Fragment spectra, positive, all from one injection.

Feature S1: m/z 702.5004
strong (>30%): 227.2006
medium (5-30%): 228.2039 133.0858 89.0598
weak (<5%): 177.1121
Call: Likely CCCCCCCCCCCC(=O)OCCOCCOCCOCCOCCOCCOCCOCCOCCOCCOCCO or a close isomer (C34H68O13, [M+NH4]+). Class: Fatty Acyls. Confidence 0.76. tR 5.3 min.
Candidates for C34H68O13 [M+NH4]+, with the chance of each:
- CCCCCCCCCCCC(=O)OCCOCCOCCOCCOCCOCCOCCOCCOCCOCCOCCO 0.76
- not listed 0.24
Peaks:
- 89.0598 C4H9O2+
- 227.2006 C14H27O2+

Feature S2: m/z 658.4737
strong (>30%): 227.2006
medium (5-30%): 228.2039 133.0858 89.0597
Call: Tentatively CCCCCCCCCCCC(=O)OCCOCCOCCOCCOCCOCCOCCOCCOCCOCCO or a related isomer (C32H64O12, [M+NH4]+). Class: Fatty Acyls. Confidence 0.69. tR 5.3 min.
Candidates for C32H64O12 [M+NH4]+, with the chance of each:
- CCCCCCCCCCCC(=O)OCCOCCOCCOCCOCCOCCOCCOCCOCCOCCO 0.69
- not listed 0.31
Peaks:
- 89.0597 C4H9O2+
- 227.2006 C14H27O2+

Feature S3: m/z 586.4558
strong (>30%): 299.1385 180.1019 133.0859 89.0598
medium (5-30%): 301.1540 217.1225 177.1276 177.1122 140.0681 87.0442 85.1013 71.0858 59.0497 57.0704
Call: Ion formula probably C29H64NO10+. Class: Organooxygen compounds. Confidence 0.78. tR 5.4 min.
Peaks:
- 57.0704 C4H9+
- 59.0497 C3H7O+
- 71.0858 C5H11+
- 85.1013 C6H13+
- 87.0442 C4H7O2+
- 89.0598 C4H9O2+
- 177.1122 C8H17O4+
- 177.1276 C12H17O+
- 180.1019 C10H14NO2+
- 217.1225 C14H17O2+

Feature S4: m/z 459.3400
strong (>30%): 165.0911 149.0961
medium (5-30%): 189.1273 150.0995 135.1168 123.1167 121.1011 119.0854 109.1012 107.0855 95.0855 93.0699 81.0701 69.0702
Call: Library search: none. Candidate ion formulas, none certain: C24H47N2O6+, score 0.08. Low-mass fragments fit 135.1168 C10H15+, 123.1167 C9H15+, 119.0854 C9H11+, 109.1012 C8H13+, 107.0855 C8H11+, 95.0855 C7H11+, 93.0699 C7H9+, 81.0701 C6H9+, 69.0702 C5H9+. tR 5.4 min.

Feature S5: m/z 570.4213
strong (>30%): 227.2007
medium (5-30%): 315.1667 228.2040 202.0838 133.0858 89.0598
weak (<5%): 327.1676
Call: Tentatively CCCCCCCCCCCC(=O)OCCOCCOCCOCCOCCOCCOCCOCCO or a related isomer (C28H56O10, [M+NH4]+). Class: Fatty Acyls. Confidence 0.64. tR 5.4 min.
Candidates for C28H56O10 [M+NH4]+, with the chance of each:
- CCCCCCCCCCCC(=O)OCCOCCOCCOCCOCCOCCOCCOCCO 0.64
- not listed 0.36
Peaks:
- 89.0598 C4H9O2+
- 227.2007 C14H27O2+
- 315.1667 C12H27O9+

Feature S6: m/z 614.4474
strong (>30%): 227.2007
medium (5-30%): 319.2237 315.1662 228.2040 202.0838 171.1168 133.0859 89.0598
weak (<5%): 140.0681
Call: Tentatively CCCCCCCCCCCC(=O)OCCOCCOCCOCCOCCOCCOCCOCCOCCO or a related isomer (C30H60O11, [M+NH4]+). Class: Fatty Acyls. Confidence 0.67. tR 5.4 min.
Candidates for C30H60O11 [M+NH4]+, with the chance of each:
- CCCCCCCCCCCC(=O)OCCOCCOCCOCCOCCOCCOCCOCCOCCO 0.67
- not listed 0.33
Peaks:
- 89.0598 C4H9O2+
- 171.1168 C13H15+
- 227.2007 C14H27O2+
- 315.1662 C12H27O9+

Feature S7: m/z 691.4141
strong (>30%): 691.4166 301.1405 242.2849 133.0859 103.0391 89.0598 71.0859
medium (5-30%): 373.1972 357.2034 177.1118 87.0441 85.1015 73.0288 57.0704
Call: Ion formula probably C40H60NaO8+. This scan alone may not settle the call. Confidence 0.63. tR 5.4 min.
Peaks:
- 57.0704 C4H9+
- 71.0859 C5H11+
- 73.0288 C3H5O2+
- 85.1015 C6H13+
- 87.0441 C4H7O2+
- 103.0391 C4H7O3+
- 301.1405 C16H22NaO4+
- 691.4166 C40H60NaO8+ precursor

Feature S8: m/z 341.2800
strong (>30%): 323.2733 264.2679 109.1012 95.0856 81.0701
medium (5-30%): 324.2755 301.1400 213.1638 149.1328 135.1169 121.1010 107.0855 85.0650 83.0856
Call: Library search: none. No formula scored well. Low-mass fragments fit 149.1328 C11H17+, 135.1169 C10H15+, 109.1012 C8H13+, 107.0855 C8H11+, 95.0856 C7H11+, 83.0856 C6H11+, 81.0701 C6H9+. tR 5.4 min.

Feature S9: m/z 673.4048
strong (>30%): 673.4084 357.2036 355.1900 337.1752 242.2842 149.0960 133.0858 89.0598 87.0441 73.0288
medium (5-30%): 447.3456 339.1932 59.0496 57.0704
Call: C40H58NaO7+; most likely C40H58O7 as [M+Na]+. No structure assigned. Another ion of the same compound would help confirm this. Confidence 0.80. tR 5.4 min.
Peaks:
- 57.0704 C4H9+
- 59.0496 C3H7O+
- 73.0288 C3H5O2+
- 87.0441 C4H7O2+
- 149.0960 C10H13O+
- 337.1752 C20H26NaO3+
- 673.4084 C40H58NaO7+ precursor

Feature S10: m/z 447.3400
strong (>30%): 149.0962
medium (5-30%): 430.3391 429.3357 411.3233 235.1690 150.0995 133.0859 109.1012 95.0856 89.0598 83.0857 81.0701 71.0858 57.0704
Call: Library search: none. Candidate ion formulas, none certain: C23H47N2O6+, score 0.09. Low-mass fragments fit 109.1012 C8H13+, 95.0856 C7H11+, 89.0598 C4H9O2+, 83.0857 C6H11+, 81.0701 C6H9+, 71.0858 C5H11+, 57.0704 C4H9+. tR 5.4 min.

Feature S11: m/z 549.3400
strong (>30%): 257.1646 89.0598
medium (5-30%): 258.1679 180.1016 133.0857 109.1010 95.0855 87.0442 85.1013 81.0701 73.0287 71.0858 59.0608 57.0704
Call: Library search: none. No formula scored well. Low-mass fragments fit 109.1010 C8H13+, 95.0855 C7H11+, 89.0598 C4H9O2+, 87.0442 C4H7O2+, 85.1013 C6H13+, 81.0701 C6H9+, 73.0287 C3H5O2+, 71.0858 C5H11+, 59.0608 C2H7N2+, 57.0704 C4H9+. tR 5.4 min.

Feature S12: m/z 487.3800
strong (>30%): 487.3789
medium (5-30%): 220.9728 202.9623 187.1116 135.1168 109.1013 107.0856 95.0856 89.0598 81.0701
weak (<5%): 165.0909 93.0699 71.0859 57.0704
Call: Ion formula probably C31H51O4+. This scan alone may not settle the call. Confidence 0.67. tR 5.4 min.
Peaks:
- 57.0704 C4H9+
- 71.0859 C5H11+
- 81.0701 C6H9+
- 93.0699 C7H9+
- 95.0856 C7H11+
- 107.0856 C8H11+
- 109.1013 C8H13+
- 135.1168 C10H15+
- 165.0909 C10H13O2+
- 187.1116 C13H15O+
- 487.3789 C31H51O4+ precursor

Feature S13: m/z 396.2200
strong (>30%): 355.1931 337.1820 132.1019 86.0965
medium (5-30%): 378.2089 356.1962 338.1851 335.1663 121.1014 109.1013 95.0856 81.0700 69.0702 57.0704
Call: Ion formula probably C21H34NO4S+. This scan alone may not settle the call. Confidence 0.77. tR 5.4 min.
Peaks:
- 57.0704 C4H9+
- 69.0702 C5H9+
- 81.0700 C6H9+
- 86.0965 C5H12N+
- 95.0856 C7H11+
- 109.1013 C8H13+
- 132.1019 C6H14NO2+
- 335.1663 C19H27O3S+ loss of C2H7NO
- 337.1820 C19H29O3S+ loss of C2H5NO
- 355.1931 C19H31O4S+ loss of C2H3N
- 378.2089 C21H32NO3S+ loss of H2O

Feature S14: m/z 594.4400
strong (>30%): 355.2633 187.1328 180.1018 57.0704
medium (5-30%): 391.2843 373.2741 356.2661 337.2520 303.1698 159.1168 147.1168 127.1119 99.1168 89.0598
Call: Ion formula probably C34H60NO7+. Confidence 0.52. tR 5.4 min.
Peaks:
- 57.0704 C4H9+
- 99.1168 C7H15+
- 127.1119 C8H15O+
- 147.1168 C11H15+
- 159.1168 C12H15+
- 180.1018 C10H14NO2+
- 187.1328 C10H19O3+
- 373.2741 C24H37O3+
- 391.2843 C24H39O4+

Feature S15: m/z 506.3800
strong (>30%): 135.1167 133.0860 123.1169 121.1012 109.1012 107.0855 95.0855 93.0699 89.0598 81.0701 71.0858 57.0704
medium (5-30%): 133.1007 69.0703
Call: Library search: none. No formula scored well. Low-mass fragments fit 135.1167 C10H15+, 123.1169 C9H15+, 109.1012 C8H13+, 107.0855 C8H11+, 95.0855 C7H11+, 93.0699 C7H9+, 89.0598 C4H9O2+, 81.0701 C6H9+, 71.0858 C5H11+, 69.0703 C5H9+, 57.0704 C4H9+. tR 5.4 min.

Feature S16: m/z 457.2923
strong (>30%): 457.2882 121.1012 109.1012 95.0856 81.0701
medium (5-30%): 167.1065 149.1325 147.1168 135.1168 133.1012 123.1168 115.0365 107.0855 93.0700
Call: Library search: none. Candidate ion formulas, none certain: C28H41O5+, score 0.67; C23H41N2O7+, score 0.26. Assuming C28H41O5+: fragments: 167.1065 C10H15O2+, 149.1325 C11H17+, 147.1168 C11H15+, 135.1168 C10H15+, 123.1168 C9H15+, 109.1012 C8H13+, 107.0855 C8H11+, 95.0856 C7H11+, 93.0700 C7H9+, 81.0701 C6H9+. tR 5.4 min.

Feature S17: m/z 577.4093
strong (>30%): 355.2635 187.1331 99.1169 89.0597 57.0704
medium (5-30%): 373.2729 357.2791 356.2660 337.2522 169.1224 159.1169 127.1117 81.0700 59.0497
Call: Ion formula probably C34H57O7+. Confidence 0.56. tR 5.4 min.
Peaks:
- 57.0704 C4H9+
- 59.0497 C3H7O+
- 81.0700 C6H9+
- 99.1169 C7H15+
- 127.1117 C8H15O+
- 159.1169 C12H15+
- 169.1224 C10H17O2+
- 187.1331 C10H19O3+
- 355.2635 C24H35O2+
- 357.2791 C24H37O2+
- 373.2729 C24H37O3+

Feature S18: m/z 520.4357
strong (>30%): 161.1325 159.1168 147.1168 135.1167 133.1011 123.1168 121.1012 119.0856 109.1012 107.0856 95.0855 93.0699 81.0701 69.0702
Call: Ion formula probably C32H58NO4+. This scan alone may not settle the call. Confidence 0.71. tR 5.5 min.
Peaks:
- 69.0702 C5H9+
- 81.0701 C6H9+
- 93.0699 C7H9+
- 95.0855 C7H11+
- 107.0856 C8H11+
- 109.1012 C8H13+
- 119.0856 C9H11+
- 123.1168 C9H15+
- 135.1167 C10H15+
- 147.1168 C11H15+
- 159.1168 C12H15+
- 161.1325 C12H17+

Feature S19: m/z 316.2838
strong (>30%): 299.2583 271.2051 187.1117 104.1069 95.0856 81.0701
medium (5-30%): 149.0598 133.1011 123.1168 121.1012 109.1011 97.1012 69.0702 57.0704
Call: Composition C18H38NO3+; not identified further. Confidence 1.00. tR 5.5 min.
Peaks:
- 57.0704 C4H9+
- 69.0702 C5H9+
- 81.0701 C6H9+
- 95.0856 C7H11+
- 97.1012 C7H13+
- 109.1011 C8H13+
- 123.1168 C9H15+
- 299.2583 C18H35O3+ loss of NH3

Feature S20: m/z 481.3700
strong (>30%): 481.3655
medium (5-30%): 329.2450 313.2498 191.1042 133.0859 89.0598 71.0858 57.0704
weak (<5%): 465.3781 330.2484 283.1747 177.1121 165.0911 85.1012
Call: C30H50NaO3+; most likely C30H50O3 as [M+Na]+. No structure assigned. Confidence 0.78. tR 5.5 min.
Peaks:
- 57.0704 C4H9+
- 71.0858 C5H11+
- 85.1012 C6H13+
- 165.0911 C10H13O2+
- 191.1042 C10H16NaO2+
- 313.2498 C20H34NaO+
- 481.3655 C30H50NaO3+ precursor

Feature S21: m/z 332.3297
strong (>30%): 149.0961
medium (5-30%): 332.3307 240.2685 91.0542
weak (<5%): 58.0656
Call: Likely Benzyl-dimethyl-tetradecylammonium, CCCCCCCCCCCCCC[N+](C)(C)Cc1ccccc1 or a close isomer (C23H42N, [M]+). Some main peaks are unassigned, so the spectrum may be mixed. tR 5.5 min.

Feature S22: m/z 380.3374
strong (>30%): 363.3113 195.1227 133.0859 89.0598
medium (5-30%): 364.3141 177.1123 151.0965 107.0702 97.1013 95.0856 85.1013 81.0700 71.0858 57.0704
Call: Likely 3,6,9,12-Tetraoxatetracosan-1-ol, CCCCCCCCCCCCOCCOCCOCCOCCO or a close isomer (C20H42O5, [M+NH4]+). Class: Organooxygen compounds. Confidence 0.79. tR 5.5 min.
Candidates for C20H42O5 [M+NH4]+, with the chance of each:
- 3,6,9,12-Tetraoxatetracosan-1-ol, CCCCCCCCCCCCOCCOCCOCCOCCO 0.79
- 2-[2-[2-[2-(3-methylundecoxy)ethoxy]ethoxy]ethoxy]ethanol, CCCCCCCCC(C)CCOCCOCCOCCOCCO 0.06
- not listed 0.15
Peaks:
- 57.0704 C4H9+
- 71.0858 C5H11+
- 81.0700 C6H9+
- 85.1013 C6H13+
- 95.0856 C7H11+
- 97.1013 C7H13+
- 107.0702 C4H11O3+
- 151.0965 C6H15O4+
- 195.1227 C8H19O5+
- 363.3113 C20H43O5+ loss of NH3

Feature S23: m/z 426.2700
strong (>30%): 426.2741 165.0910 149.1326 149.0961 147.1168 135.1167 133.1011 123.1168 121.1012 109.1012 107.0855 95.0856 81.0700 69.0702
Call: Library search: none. Candidate ion formulas, none certain: C19H40NO9+, score 0.33. Low-mass fragments fit 149.1326 C11H17+, 147.1168 C11H15+, 135.1167 C10H15+, 123.1168 C9H15+, 109.1012 C8H13+, 107.0855 C8H11+, 95.0856 C7H11+, 81.0700 C6H9+, 69.0702 C5H9+. tR 5.5 min.

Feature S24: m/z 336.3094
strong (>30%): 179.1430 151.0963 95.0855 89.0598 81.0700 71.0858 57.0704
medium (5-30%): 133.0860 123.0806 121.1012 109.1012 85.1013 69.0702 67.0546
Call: Likely Triethylene Glycol Monododecyl Ether, CCCCCCCCCCCCOCCOCCOCCO or a close isomer (C18H38O4, [M+NH4]+). This scan alone may not settle the call. Confidence 0.71. tR 5.5 min.
Candidates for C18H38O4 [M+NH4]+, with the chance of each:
- Triethylene Glycol Monododecyl Ether, CCCCCCCCCCCCOCCOCCOCCO 0.48
- 2-[2-[2-(10-methylundecoxy)ethoxy]ethoxy]ethanol, CC(C)CCCCCCCCCOCCOCCOCCO 0.03
- not listed 0.49
Peaks:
- 57.0704 C4H9+
- 67.0546 C5H7+
- 69.0702 C5H9+
- 71.0858 C5H11+
- 81.0700 C6H9+
- 85.1013 C6H13+
- 95.0855 C7H11+
- 109.1012 C8H13+
- 123.0806 C8H11O+
- 151.0963 C6H15O4+
- 179.1430 C12H19O+

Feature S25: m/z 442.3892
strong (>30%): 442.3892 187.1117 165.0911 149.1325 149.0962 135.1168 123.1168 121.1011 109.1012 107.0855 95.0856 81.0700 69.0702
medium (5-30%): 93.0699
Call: Ion formula probably C26H52NO4+. Confidence 0.59. tR 5.5 min.
Peaks:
- 69.0702 C5H9+
- 81.0700 C6H9+
- 93.0699 C7H9+
- 95.0856 C7H11+
- 107.0855 C8H11+
- 109.1012 C8H13+
- 123.1168 C9H15+
- 135.1168 C10H15+
- 149.0962 C10H13O+
- 149.1325 C11H17+
- 165.0911 C10H13O2+
- 187.1117 C13H15O+
- 442.3892 C26H52NO4+ precursor

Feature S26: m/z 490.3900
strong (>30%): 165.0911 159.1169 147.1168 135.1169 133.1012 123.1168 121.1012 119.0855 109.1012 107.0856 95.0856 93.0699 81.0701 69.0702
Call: C30H52NO4+; most likely C30H48O4 as [M+NH4]+. No structure assigned. Class: Prenol lipids. Confidence 0.77. tR 5.5 min.
Peaks:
- 69.0702 C5H9+
- 81.0701 C6H9+
- 93.0699 C7H9+
- 95.0856 C7H11+
- 107.0856 C8H11+
- 109.1012 C8H13+
- 119.0855 C9H11+
- 123.1168 C9H15+
- 135.1169 C10H15+
- 147.1168 C11H15+
- 159.1169 C12H15+
- 165.0911 C10H13O2+

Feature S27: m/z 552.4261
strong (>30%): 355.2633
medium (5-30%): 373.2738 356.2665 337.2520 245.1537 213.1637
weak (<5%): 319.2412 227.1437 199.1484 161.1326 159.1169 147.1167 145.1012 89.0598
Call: Composition C32H58NO6+; not identified further. Some main peaks are unassigned, so the spectrum may be mixed. tR 5.5 min.

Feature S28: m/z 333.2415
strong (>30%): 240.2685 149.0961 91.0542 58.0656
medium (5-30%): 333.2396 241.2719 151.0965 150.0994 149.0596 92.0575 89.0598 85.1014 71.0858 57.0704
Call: Ion formula probably C19H34NaO3+. This scan alone may not settle the call. Confidence 0.71. tR 5.5 min.
Peaks:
- 57.0704 C4H9+
- 71.0858 C5H11+
- 85.1014 C6H13+
- 91.0542 C7H7+
- 149.0961 C10H13O+
- 333.2396 C19H34NaO3+ precursor

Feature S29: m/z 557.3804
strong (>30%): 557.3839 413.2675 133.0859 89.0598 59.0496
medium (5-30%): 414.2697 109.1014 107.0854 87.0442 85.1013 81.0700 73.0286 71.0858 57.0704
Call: C32H54NaO6+; most likely C32H54O6 as [M+Na]+. No structure assigned. Confidence 0.89. tR 5.5 min.
Candidates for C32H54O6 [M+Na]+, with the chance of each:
- CCCCCCCC(=O)OC1CCC2(C)C(C1)CC(O)C1C2CC(O)C2(C)C(C(C)CCC(=O)O)CCC12 0.48
- CCCCCCOC(=O)CCCC(C)(C)c1cc(O)c(C(C)(C)CCCC(=O)OCCCCCC)cc1O 0.09
- not listed 0.43
Peaks:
- 57.0704 C4H9+
- 59.0496 C3H7O+
- 71.0858 C5H11+
- 73.0286 C3H5O2+
- 81.0700 C6H9+
- 85.1013 C6H13+
- 87.0442 C4H7O2+
- 107.0854 C8H11+
- 109.1014 C8H13+
- 413.2675 C24H38NaO4+
- 557.3839 C32H54NaO6+ precursor

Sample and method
Organism: Rattus norvegicus
MS platform: Q Exactive
Preparation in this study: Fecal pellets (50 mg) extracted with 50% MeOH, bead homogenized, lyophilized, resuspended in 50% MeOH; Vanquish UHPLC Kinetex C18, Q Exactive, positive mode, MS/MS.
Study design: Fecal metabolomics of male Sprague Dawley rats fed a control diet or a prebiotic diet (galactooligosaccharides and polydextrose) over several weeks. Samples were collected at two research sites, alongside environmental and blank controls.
Material: feces
Dataset: ONR RatStudy
